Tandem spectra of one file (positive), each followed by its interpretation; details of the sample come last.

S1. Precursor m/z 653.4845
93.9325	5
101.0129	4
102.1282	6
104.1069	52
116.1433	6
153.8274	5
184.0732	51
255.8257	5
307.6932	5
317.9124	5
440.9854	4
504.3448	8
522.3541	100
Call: Low-mass fragments fit 116.1433 C7H18N+, 104.1069 C5H14NO+, 102.1282 C6H16N+. Often a marker: 104.1069 (choline); isomers are possible. No formula scored well. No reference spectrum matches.

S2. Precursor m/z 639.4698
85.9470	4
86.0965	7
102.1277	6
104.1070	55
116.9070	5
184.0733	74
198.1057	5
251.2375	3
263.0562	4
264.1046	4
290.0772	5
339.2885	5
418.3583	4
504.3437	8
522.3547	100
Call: Likely the lipid PC 24:0 (C32H64NO8P, [M+NH4]+).
Peak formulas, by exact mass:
- 86.0965 C5H12N+
- 102.1277 C6H16N+
- 104.1070 C5H14NO+
- 184.0733 C5H15NO4P+
- 339.2885 C21H39O3+
- 522.3547 C26H53NO7P+

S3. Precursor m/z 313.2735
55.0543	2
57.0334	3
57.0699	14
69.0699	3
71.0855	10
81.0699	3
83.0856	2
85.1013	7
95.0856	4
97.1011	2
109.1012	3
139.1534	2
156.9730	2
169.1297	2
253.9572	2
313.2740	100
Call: Likely the lipid MG 16:0 (C19H38O4, [M+H-H2O]+).
Peak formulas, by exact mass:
- 55.0543 C4H7+
- 57.0334 C3H5O+
- 57.0699 C4H9+
- 69.0699 C5H9+
- 71.0855 C5H11+
- 81.0699 C6H9+
- 83.0856 C6H11+
- 85.1013 C6H13+
- 95.0856 C7H11+
- 97.1011 C7H13+
- 109.1012 C8H13+
- 313.2740 precursor
